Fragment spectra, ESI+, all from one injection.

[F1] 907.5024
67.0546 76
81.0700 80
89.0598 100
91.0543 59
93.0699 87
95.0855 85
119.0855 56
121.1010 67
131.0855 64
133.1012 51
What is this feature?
By mass alone: 131.0855 C10H11+, 119.0855 C9H11+, 95.0855 C7H11+, 93.0699 C7H9+, 91.0543 C7H7+, 89.0598 C4H9O2+, 81.0700 C6H9+, 67.0546 C5H7+. Commonly read as 91.0543 (benzyl or tropylium), 89.0598 (polyethylene glycol unit), though other structures fit. Formula: undetermined. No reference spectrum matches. Retention time: 484 s.

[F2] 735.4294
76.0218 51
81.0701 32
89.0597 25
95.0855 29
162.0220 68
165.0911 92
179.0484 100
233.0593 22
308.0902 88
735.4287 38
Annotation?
By mass alone: 95.0855 C7H11+, 89.0597 C4H9O2+, 81.0701 C6H9+. Commonly read as 89.0597 (polyethylene glycol unit), though other structures fit. Formula: undetermined. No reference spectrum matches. Retention time: 484 s.

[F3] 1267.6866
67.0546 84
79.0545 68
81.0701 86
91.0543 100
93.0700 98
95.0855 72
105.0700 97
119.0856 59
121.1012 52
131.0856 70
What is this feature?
By mass alone: 131.0856 C10H11+, 119.0856 C9H11+, 105.0700 C8H9+, 95.0855 C7H11+, 93.0700 C7H9+, 91.0543 C7H7+, 81.0701 C6H9+, 79.0545 C6H7+, 67.0546 C5H7+. Commonly read as 91.0543 (benzyl or tropylium), though other structures fit. Formula: undetermined. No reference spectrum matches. Retention time: 497 s.

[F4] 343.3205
55.0547 29 C4H7+
57.0340 51 C3H5O+
57.0703 45 C4H9+
69.0702 78 C5H9+
71.0858 34 C5H11+
75.0443 54 C3H7O2+
83.0856 79 C6H11+
93.0546 43 C3H9O3+
97.1012 100 C7H13+
111.1168 51 C8H15+
Best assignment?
Probably MG O-18:1, C21H42O3, as [M+H]+. Retention time: 489 s.

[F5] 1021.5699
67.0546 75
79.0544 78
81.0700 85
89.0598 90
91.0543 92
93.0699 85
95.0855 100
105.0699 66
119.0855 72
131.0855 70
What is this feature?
By mass alone: 131.0855 C10H11+, 119.0855 C9H11+, 105.0699 C8H9+, 95.0855 C7H11+, 93.0699 C7H9+, 91.0543 C7H7+, 89.0598 C4H9O2+, 81.0700 C6H9+, 79.0544 C6H7+, 67.0546 C5H7+. Commonly read as 91.0543 (benzyl or tropylium), 89.0598 (polyethylene glycol unit), though other structures fit. Formula: undetermined. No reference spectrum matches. Retention time: 498 s.

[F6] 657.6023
81.0700 18 C6H9+
83.0856 19 C6H11+
95.0854 20 C7H11+
97.1011 21 C7H13+
121.1011 21
135.1167 24 C10H15+
149.1324 18 C11H17+
247.2417 49 C18H31+
265.2522 54 C18H33O+
311.2936 100 C20H39O2+
What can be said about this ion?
Tentative composition C40H81O6+. This ion alone may not settle the call. Retention time: 486 s.

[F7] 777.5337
67.0546 53 C5H7+
81.0701 64 C6H9+
87.0441 42 C4H7O2+
89.0598 100 C4H9O2+
93.0699 49 C7H9+
95.0855 71 C7H11+
121.1011 48
133.0861 54
339.3035 44
777.5337 65 C39H78NaO13+ precursor
What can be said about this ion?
Tentative composition C39H78NaO13+. This ion alone may not settle the call. Retention time: 495 s.

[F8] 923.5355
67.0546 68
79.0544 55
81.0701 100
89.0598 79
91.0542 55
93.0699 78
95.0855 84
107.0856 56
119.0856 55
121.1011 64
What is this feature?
By mass alone: 119.0856 C9H11+, 107.0856 C8H11+, 95.0855 C7H11+, 93.0699 C7H9+, 91.0542 C7H7+, 89.0598 C4H9O2+, 81.0701 C6H9+, 79.0544 C6H7+, 67.0546 C5H7+. Commonly read as 91.0542 (benzyl or tropylium), 89.0598 (polyethylene glycol unit), though other structures fit. Formula: undetermined. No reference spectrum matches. Retention time: 494 s.

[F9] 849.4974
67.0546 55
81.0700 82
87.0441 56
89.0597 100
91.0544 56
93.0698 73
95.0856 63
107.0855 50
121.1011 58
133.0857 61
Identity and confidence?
By mass alone: 107.0855 C8H11+, 95.0856 C7H11+, 93.0698 C7H9+, 91.0544 C7H7+, 89.0597 C4H9O2+, 87.0441 C4H7O2+, 81.0700 C6H9+, 67.0546 C5H7+. Commonly read as 91.0544 (benzyl or tropylium), 89.0597 (polyethylene glycol unit), though other structures fit. Formula: undetermined. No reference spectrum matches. Retention time: 496 s.

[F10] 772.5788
57.0704 10 C4H9+
59.0495 11 C3H7O+
67.0545 13 C5H7+
81.0700 14 C6H9+
87.0442 13 C4H7O2+
89.0597 56 C4H9O2+
93.0700 11 C7H9+
95.0856 13 C7H11+
133.0860 28
297.2781 100 C19H37O2+
Which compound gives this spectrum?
Tentative composition C39H82NO13+. Retention time: 496 s.
Structure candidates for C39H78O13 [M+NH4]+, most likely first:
- CCCCCCCCCCCCCCCCC(=O)OCCOCCOCCOCCOCCOCCOCCOCCOCCOCCOCCO (in silico), p=0.20
- none of these, p=0.80

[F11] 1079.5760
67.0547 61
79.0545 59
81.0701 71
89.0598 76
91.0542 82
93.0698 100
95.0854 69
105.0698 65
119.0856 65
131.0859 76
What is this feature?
By mass alone: 131.0859 C10H11+, 119.0856 C9H11+, 105.0698 C8H9+, 95.0854 C7H11+, 93.0698 C7H9+, 91.0542 C7H7+, 89.0598 C4H9O2+, 81.0701 C6H9+, 79.0545 C6H7+, 67.0547 C5H7+. Commonly read as 91.0542 (benzyl or tropylium), 89.0598 (polyethylene glycol unit), though other structures fit. Formula: undetermined. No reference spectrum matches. Retention time: 479 s.

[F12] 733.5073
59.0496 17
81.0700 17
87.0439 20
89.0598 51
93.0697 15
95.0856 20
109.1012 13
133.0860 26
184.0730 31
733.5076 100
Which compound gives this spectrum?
By mass alone: 109.1012 C8H13+, 95.0856 C7H11+, 93.0697 C7H9+, 89.0598 C4H9O2+, 87.0439 C4H7O2+, 81.0700 C6H9+, 59.0496 C3H7O+. Commonly read as 89.0598 (polyethylene glycol unit), though other structures fit. Formula: undetermined. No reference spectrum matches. Retention time: 497 s.

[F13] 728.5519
57.0704 6 C4H9+
59.0496 5 C3H7O+
71.0858 5 C5H11+
87.0441 5 C4H7O2+
89.0598 31 C4H9O2+
95.0858 5 C7H11+
133.0859 18
177.1124 7 C8H17O4+
297.2783 100 C19H37O2+
298.2823 5
What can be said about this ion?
Ion C37H78NO12+, likely [M+NH4]+ of C37H74O12; structure open. Retention time: 497 s.
Structure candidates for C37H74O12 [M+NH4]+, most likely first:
- CCCCCCCCCCCCCCCCC(=O)OCCOCCOCCOCCOCCOCCOCCOCCOCCOCCO (in silico), p=0.19
- none of these, p=0.81

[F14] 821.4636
67.0546 33 C5H7+
79.0544 35 C6H7+
81.0701 52 C6H9+
87.0442 44 C4H7O2+
89.0598 100 C4H9O2+
91.0544 36 C7H7+
93.0700 41 C7H9+
95.0856 50 C7H11+
131.0860 32 C10H11+
133.0858 53
Best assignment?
Tentative composition C42H70NaO14+. This ion alone may not settle the call. Retention time: 478 s.

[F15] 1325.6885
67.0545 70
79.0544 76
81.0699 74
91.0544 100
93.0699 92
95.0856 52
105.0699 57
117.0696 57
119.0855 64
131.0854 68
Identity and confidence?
By mass alone: 131.0854 C10H11+, 119.0855 C9H11+, 117.0696 C9H9+, 105.0699 C8H9+, 95.0856 C7H11+, 93.0699 C7H9+, 91.0544 C7H7+, 81.0699 C6H9+, 79.0544 C6H7+, 67.0545 C5H7+. Commonly read as 91.0544 (benzyl or tropylium), though other structures fit. Formula: undetermined. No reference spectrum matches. Retention time: 485 s.

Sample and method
Sample origin: Homo sapiens
Mass spectrometer: Q Exactive
Study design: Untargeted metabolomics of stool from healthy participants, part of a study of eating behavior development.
Sample metadata: clinical group: healthy; extract: ethanol-water (9:1); material: stool; method: C18 RP-UHPLC, Q Exactive, positive mode
Project: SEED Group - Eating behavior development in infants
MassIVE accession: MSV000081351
